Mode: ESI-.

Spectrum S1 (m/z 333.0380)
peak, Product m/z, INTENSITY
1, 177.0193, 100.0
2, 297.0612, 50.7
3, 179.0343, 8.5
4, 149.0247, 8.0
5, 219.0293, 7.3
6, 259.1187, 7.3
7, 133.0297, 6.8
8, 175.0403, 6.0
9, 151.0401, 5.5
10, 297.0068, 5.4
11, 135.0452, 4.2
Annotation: Ion formula probably C13H14ClO8-. Estimated probability 0.83. CE 27.5.
Ranked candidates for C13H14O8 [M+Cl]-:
  O=C1OC2C(OC(CO)C(O)C2O)c2c(O)cc(O)cc21, p=14%
  not listed, p=86%
Peaks:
  297.0612: C13H13O8-
  219.0293: C11H7O5-
  179.0343: C9H7O4-
  177.0193: C9H5O4-
  175.0403: C10H7O3-
  151.0401: C8H7O3-
  149.0247: C8H5O3-
  135.0452: C8H7O2-
  133.0297: C8H5O2-

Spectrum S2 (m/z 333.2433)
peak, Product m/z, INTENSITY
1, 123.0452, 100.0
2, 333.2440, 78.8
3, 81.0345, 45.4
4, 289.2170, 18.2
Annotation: Likely formula C21H34O3 ([M-H]-, ion C21H33O3-). Estimated probability 0.85. CE 27.5.
Ranked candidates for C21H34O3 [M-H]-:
  1-(3,5-Dihydroxyphenyl)-2-pentadecanone, CCCCCCCCCCCCCC(=O)Cc1cc(O)cc(O)c1, p=11%
  not listed, p=89%
Peaks:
  333.2440: C21H33O3- (precursor)
  289.2170: C19H29O2-
  123.0452: C7H7O2-
  81.0345: C5H5O-

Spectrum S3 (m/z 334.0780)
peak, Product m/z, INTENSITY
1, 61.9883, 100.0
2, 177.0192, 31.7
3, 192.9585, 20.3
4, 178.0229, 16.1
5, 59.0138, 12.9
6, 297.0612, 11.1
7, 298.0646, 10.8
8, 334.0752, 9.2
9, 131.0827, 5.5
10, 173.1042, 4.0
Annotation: Ion formula probably C12H16NO10-. Estimated probability 0.60. CE 27.5.
Peaks:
  334.0752: C12H16NO10- (precursor)
  177.0192: C9H5O4-
  59.0138: C2H3O2-

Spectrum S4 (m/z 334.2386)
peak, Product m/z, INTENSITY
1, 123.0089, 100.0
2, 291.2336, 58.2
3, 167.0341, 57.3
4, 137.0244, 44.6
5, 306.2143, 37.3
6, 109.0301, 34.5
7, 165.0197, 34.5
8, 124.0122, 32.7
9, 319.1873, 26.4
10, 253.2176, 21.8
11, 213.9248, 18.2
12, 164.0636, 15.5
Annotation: Ion formula probably C20H32NO3-. Estimated probability 0.81. CE 27.5.
Peaks:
  291.2336: C19H31O2-
  253.2176: C16H29O2-
  164.0636: C13H8-•
  137.0244: C7H5O3-
  109.0301: C6H5O2-

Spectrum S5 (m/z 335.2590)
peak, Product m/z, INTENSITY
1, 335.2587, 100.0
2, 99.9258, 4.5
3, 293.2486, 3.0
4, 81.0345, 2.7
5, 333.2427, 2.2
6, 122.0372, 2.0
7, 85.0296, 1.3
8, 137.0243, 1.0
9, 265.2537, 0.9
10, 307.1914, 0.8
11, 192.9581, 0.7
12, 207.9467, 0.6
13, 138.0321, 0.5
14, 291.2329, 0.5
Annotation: Likely formula C21H36O3 ([M-H]-, ion C21H35O3-). Estimated probability 0.86. CE 27.5.
Ranked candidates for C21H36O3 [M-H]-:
  6-pentadecylbenzene-1,2,4-triol, CCCCCCCCCCCCCCCc1cc(O)cc(O)c1O, p=17%
  Loseolamycin A2, CC(O)CCCCCCCCCCCCCc1cc(O)cc(O)c1, p=10%
  2-(hydroxymethyl)-5-tetradecylbenzene-1,4-diol, CCCCCCCCCCCCCCc1cc(O)c(CO)cc1O, p=8%
  not listed, p=65%
Peaks:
  335.2587: C21H35O3- (precursor)
  293.2486: C19H33O2-
  291.2329: C19H31O2-
  265.2537: C18H33O-
  138.0321: C7H6O3-•
  137.0243: C7H5O3-
  122.0372: C7H6O2-•
  85.0296: C4H5O2-
  81.0345: C5H5O-

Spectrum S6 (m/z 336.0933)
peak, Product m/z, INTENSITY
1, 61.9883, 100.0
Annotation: Ion formula probably C12H18NO10-. Estimated probability 0.55. CE 27.5.

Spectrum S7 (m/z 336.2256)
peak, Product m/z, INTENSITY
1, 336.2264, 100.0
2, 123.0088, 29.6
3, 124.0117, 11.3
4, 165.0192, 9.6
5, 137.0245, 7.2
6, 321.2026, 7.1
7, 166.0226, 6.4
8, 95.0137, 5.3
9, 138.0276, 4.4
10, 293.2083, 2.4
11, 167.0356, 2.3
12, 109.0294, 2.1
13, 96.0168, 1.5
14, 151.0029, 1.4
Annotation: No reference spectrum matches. No confident formula. Low-mass fragments fit 109.0294 C6H5O2-, 95.0137 C5H3O2-. CE 27.5.

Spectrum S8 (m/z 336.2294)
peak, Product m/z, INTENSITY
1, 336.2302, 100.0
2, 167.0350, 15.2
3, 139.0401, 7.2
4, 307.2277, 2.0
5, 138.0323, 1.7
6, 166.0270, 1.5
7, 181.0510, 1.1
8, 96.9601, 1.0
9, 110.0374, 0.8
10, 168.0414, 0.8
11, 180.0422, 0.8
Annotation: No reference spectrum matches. No confident formula. Low-mass fragments fit 168.0414 C6H6N3O3-, 139.0401 C7H7O3-. CE 27.5.

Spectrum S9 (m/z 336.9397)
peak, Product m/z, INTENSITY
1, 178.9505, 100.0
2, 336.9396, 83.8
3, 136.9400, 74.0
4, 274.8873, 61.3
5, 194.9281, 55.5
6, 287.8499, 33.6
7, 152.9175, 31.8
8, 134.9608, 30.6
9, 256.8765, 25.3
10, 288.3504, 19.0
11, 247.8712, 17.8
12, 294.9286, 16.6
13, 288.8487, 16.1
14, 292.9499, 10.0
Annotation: Likely inorganic or metal-containing ion. Estimated probability 0.80. CE 27.5.

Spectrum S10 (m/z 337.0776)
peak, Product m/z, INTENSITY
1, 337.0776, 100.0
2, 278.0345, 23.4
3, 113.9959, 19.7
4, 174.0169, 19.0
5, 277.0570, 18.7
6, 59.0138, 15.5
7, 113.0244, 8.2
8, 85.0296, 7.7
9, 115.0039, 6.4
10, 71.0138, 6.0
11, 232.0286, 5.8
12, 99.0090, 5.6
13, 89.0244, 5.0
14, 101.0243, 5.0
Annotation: Ion formula C12H17O11-; adduct and structure open. Class: Fatty Acyls. Estimated probability 1.00. CE 27.5.
Peaks:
  337.0776: C12H17O11- (precursor)
  277.0570: C10H13O9-
  174.0169: C6H6O6-•
  115.0039: C4H3O4-
  113.9959: C4H2O4-•
  113.0244: C5H5O3-
  101.0243: C4H5O3-
  99.0090: C4H3O3-
  89.0244: C3H5O3-
  85.0296: C4H5O2-
  71.0138: C3H3O2-
  59.0138: C2H3O2-

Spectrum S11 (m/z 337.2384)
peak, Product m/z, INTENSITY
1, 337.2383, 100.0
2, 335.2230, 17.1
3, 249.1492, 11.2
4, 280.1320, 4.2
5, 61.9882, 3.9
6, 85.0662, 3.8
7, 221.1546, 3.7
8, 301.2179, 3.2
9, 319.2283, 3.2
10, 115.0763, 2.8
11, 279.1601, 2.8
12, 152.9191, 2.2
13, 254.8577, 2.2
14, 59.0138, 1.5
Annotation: Ion formula C20H33O4-; adduct and structure open. Estimated probability 1.00. CE 27.5.
Peaks:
  337.2383: C20H33O4- (precursor)
  319.2283: C20H31O3-
  301.2179: C20H29O2-
  279.1601: C16H23O4-
  249.1492: C15H21O3-
  221.1546: C14H21O2-
  115.0763: C6H11O2-
  85.0662: C5H9O-
  59.0138: C2H3O2-

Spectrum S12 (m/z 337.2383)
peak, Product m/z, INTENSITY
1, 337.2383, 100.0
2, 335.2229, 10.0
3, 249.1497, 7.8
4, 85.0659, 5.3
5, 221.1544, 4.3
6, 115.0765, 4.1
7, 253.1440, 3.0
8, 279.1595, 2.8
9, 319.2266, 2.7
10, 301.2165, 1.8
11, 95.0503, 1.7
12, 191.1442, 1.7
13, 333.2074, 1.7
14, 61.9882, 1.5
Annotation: Ion formula C20H33O4-; adduct and structure open. Estimated probability 1.00. CE 27.5.
Peaks:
  337.2383: C20H33O4- (precursor)
  301.2165: C20H29O2-
  279.1595: C16H23O4-
  253.1440: C14H21O4-
  249.1497: C15H21O3-
  221.1544: C14H21O2-
  191.1442: C13H19O-
  115.0765: C6H11O2-
  95.0503: C6H7O-
  85.0659: C5H9O-

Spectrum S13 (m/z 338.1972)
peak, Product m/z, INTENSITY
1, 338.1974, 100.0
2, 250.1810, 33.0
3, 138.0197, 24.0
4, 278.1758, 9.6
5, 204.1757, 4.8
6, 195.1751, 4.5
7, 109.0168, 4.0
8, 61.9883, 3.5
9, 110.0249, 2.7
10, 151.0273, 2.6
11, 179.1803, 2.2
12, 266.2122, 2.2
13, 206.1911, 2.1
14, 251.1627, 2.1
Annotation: Ion formula probably C18H28NO5-. Estimated probability 0.89. CE 27.5.
Peaks:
  338.1974: C18H28NO5- (precursor)
  278.1758: C16H24NO3-
  266.2122: C16H28NO2-
  250.1810: C15H24NO2-
  206.1911: C14H24N-
  204.1757: C14H22N-
  195.1751: C13H23O-
  179.1803: C13H23-
  138.0197: C6H4NO3-
  110.0249: C5H4NO2-
  109.0168: C5H3NO2-•

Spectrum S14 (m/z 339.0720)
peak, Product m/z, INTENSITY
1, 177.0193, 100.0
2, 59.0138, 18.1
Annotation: [M-H]- of C15H16O9; a weak lead is Esculin, O=c1ccc2cc(OC3OC(CO)C(O)C(O)C3O)c(O)cc2o1 or something close to it. Class: Coumarins and derivatives. Estimated probability 0.51. CE 27.5.
Ranked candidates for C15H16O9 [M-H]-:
  Esculin, O=c1ccc2cc(OC3OC(CO)C(O)C(O)C3O)c(O)cc2o1, p=51%
  Cichoriin, O=c1ccc2cc(O)c(OC3OC(CO)C(O)C(O)C3O)cc2o1, p=6%
  Daphnin, O=c1ccc2ccc(OC3OC(CO)C(O)C(O)C3O)c(O)c2o1, p=4%
  not listed, p=39%
Peaks:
  177.0193: C9H5O4-
  59.0138: C2H3O2-

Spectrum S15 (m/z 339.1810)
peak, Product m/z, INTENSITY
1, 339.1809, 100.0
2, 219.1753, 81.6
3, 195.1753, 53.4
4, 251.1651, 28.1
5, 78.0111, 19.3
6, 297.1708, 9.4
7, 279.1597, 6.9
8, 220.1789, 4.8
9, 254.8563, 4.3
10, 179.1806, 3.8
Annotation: Likely formula C18H28O6 ([M-H]-, ion C18H27O6-). Estimated probability 0.86. CE 27.5.
Peaks:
  339.1809: C18H27O6- (precursor)
  297.1708: C16H25O5-
  279.1597: C16H23O4-
  251.1651: C15H23O3-
  219.1753: C15H23O-
  195.1753: C13H23O-
  179.1806: C13H23-

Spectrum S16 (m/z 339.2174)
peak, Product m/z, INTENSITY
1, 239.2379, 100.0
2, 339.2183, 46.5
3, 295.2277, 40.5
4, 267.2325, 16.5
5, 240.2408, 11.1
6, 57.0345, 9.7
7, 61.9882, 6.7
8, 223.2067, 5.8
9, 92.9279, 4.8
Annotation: Ion formula probably C19H31O5-. Estimated probability 0.86. CE 27.5.
Peaks:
  339.2183: C19H31O5- (precursor)
  295.2277: C18H31O3-
  267.2325: C17H31O2-
  239.2379: C16H31O-
  223.2067: C15H27O-
  57.0345: C3H5O-

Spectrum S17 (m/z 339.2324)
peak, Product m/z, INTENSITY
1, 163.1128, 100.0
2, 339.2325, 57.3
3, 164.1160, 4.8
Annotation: [M-H]- of C23H32O2, probably 2,2`-Methylenebis(6-tert-butyl-p-cresol), Cc1cc(Cc2cc(C)cc(C(C)(C)C)c2O)c(O)c(C(C)(C)C)c1. Class: Benzene and substituted derivatives. Estimated probability 0.88. CE 27.5.
Ranked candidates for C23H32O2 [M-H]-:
  2,2`-Methylenebis(6-tert-butyl-p-cresol), Cc1cc(Cc2cc(C)cc(C(C)(C)C)c2O)c(O)c(C(C)(C)C)c1, p=88%
  not listed, p=12%
Peaks:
  339.2325: C23H31O2- (precursor)
  163.1128: C11H15O- (piece *c1cc(C)cc(C(C)(C)C)c1O)

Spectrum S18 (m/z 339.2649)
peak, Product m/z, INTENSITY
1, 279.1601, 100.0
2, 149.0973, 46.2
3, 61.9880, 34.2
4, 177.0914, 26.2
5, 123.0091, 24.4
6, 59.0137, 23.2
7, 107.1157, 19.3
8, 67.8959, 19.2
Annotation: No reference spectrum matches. No confident formula. Low-mass fragments fit 149.0973 C10H13O-, 59.0137 C2H3O2-. CE 27.5.

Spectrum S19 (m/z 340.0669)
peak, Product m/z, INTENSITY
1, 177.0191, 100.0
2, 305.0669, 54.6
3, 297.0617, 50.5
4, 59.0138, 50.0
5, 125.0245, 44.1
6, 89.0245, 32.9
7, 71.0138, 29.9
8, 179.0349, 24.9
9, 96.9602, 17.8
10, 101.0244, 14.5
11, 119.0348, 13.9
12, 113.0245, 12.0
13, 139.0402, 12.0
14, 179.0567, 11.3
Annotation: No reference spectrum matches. No confident formula. Neutral losses: HNCO to 297.0617. Low-mass fragments fit 139.0402 C7H7O3-, 125.0245 C6H5O3-, 113.0245 C5H5O3-, 101.0244 C4H5O3-, 89.0245 C3H5O3-, 71.0138 C3H3O2-, 59.0138 C2H3O2-. Possible markers: 89.0245 (lactate). CE 27.5.

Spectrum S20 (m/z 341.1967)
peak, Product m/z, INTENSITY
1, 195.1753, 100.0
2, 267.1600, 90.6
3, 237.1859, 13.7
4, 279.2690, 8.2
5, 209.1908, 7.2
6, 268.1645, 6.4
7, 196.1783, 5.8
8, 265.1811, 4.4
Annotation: Ion formula probably C18H29O6-. Estimated probability 0.84. CE 27.5.
Peaks:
  267.1600: C15H23O4-
  265.1811: C16H25O3-
  237.1859: C15H25O2-
  209.1908: C14H25O-
  195.1753: C13H23O-

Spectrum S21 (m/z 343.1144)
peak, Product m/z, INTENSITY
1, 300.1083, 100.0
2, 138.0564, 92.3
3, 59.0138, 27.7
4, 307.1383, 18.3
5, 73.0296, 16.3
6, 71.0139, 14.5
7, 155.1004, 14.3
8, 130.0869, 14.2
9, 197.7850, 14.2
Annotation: Ion formula probably C14H19N2O8-. Estimated probability 0.52. CE 27.5.
Ranked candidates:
  COC1OC(COC(C)=O)C(OC(C)=O)C(C#N)(C(N)=O)C1OC as [M-H]-, p=20%
  2-(4,5-dimethyl-2-nitroanilino)oxane-3,4,5-triol, Cc1cc(NC2OCC(O)C(O)C2O)c([N+](=O)[O-])cc1C as [M+HCOO]-, p=4%
  not listed, p=76%
Peaks:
  300.1083: C13H18NO7-
  138.0564: C7H8NO2-
  130.0869: C6H12NO2-
  73.0296: C3H5O2-
  71.0139: C3H3O2-
  59.0138: C2H3O2-

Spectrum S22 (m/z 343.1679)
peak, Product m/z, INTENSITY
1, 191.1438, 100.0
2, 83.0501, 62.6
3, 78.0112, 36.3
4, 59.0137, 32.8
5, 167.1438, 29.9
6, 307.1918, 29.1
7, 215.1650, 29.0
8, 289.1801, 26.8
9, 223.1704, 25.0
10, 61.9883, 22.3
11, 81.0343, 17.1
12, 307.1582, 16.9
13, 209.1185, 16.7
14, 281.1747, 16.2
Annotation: Ion formula probably C18H28ClO4-. Estimated probability 0.82. CE 27.5.
Peaks:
  307.1918: C18H27O4-
  289.1801: C18H25O3-
  223.1704: C14H23O2-
  215.1650: C12H23O3-
  209.1185: C12H17O3-
  191.1438: C13H19O-
  167.1438: C11H19O-
  83.0501: C5H7O-
  81.0343: C5H5O-
  59.0137: C2H3O2-

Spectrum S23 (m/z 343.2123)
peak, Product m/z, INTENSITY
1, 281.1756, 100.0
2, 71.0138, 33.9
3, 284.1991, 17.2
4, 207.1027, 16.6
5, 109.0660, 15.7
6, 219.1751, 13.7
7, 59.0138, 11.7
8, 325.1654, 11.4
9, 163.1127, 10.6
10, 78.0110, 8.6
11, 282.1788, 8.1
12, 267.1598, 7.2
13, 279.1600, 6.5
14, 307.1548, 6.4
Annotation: Likely formula C18H32O6 ([M-H]-, ion C18H31O6-). Estimated probability 0.81. CE 27.5.
Ranked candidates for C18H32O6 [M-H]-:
  2,3-dinor-TXB1, CCCCCC(O)C=CC1OC(O)CC(O)C1CCCCC(=O)O, p=29%
  not listed, p=71%
Peaks:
  281.1756: C16H25O4-
  279.1600: C16H23O4-
  267.1598: C15H23O4-
  219.1751: C15H23O-
  163.1127: C11H15O-
  109.0660: C7H9O-
  71.0138: C3H3O2-
  59.0138: C2H3O2-

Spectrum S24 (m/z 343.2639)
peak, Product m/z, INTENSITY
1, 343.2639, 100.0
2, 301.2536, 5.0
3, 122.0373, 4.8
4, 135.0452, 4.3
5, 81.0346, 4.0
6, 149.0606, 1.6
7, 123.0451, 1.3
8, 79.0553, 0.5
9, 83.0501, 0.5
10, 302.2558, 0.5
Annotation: [M-H]- of C23H36O2; a weak lead is 5-((8Z,11Z)-heptadeca-8,11-dien-1-yl)resorcinol, CCCCCC=CCC=CCCCCCCCc1cc(O)cc(O)c1 or something close to it. Class: Phenols. Estimated probability 0.61. CE 27.5.
Ranked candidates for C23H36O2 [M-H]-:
  5-((8Z,11Z)-heptadeca-8,11-dien-1-yl)resorcinol, CCCCCC=CCC=CCCCCCCCc1cc(O)cc(O)c1, p=61%
  not listed, p=39%
Peaks:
  343.2639: C23H35O2- (precursor)
  301.2536: C21H33O-
  149.0606: C9H9O2-
  135.0452: C8H7O2-
  123.0451: C7H7O2-
  122.0373: C7H6O2-•
  83.0501: C5H7O-
  81.0346: C5H5O-
  79.0553: C6H7-

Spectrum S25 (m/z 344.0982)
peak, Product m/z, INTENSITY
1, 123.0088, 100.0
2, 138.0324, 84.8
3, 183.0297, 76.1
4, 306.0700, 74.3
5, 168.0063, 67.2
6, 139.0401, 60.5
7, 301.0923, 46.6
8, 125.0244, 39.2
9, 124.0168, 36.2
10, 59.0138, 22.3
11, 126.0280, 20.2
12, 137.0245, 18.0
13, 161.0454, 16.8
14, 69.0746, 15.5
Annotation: Ion formula probably C14H18NO9-. Estimated probability 0.60. CE 27.5.
Peaks:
  301.0923: C13H17O8-
  183.0297: C8H7O5-
  168.0063: C7H4O5-•
  161.0454: C6H9O5-
  139.0401: C7H7O3-
  138.0324: C7H6O3-•
  137.0245: C7H5O3-
  125.0244: C6H5O3-
  124.0168: C6H4O3-•
  59.0138: C2H3O2-

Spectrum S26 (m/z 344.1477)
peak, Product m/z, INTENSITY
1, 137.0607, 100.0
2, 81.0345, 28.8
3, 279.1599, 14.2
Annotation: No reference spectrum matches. Tentative formulas, best first: C12H27NO8P- (92% of fragment height). Under C12H27NO8P-: assigned ions: 137.0607 C8H9O2-, 81.0345 C5H5O-. CE 27.5.

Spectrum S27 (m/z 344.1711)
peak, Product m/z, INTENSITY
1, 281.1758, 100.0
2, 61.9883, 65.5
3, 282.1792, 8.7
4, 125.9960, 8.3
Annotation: Ion formula probably C16H26NO7-. CE 27.5.

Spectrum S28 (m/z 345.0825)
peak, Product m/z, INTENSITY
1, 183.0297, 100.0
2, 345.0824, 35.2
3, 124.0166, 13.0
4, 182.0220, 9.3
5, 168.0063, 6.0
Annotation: [M-H]- of C14H18O10; a weak lead is COC(=O)c1cc(O)c(O)c(OC2OC(CO)C(O)C(O)C2O)c1 or something close to it. Estimated probability 0.52. CE 27.5.
Peaks:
  345.0824: C14H17O10- (precursor)
  183.0297: C8H7O5-
  124.0166: C6H4O3-•

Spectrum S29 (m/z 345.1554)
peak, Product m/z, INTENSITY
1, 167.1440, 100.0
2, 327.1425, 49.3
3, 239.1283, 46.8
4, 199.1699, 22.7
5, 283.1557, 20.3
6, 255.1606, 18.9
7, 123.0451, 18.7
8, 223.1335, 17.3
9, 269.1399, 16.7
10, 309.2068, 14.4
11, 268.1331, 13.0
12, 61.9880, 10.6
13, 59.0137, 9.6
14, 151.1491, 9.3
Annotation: Ion formula probably C16H25O8-. Estimated probability 0.87. CE 27.5.
Peaks:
  283.1557: C15H23O5-
  269.1399: C14H21O5-
  255.1606: C14H23O4-
  239.1283: C13H19O4-
  223.1335: C13H19O3-
  199.1699: C12H23O2-
  167.1440: C11H19O-
  151.1491: C11H19-
  123.0451: C7H7O2-
  59.0137: C2H3O2-

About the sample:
Organism listed for the study: Ardisia japonica
MS platform: Q Exactive
Dataset: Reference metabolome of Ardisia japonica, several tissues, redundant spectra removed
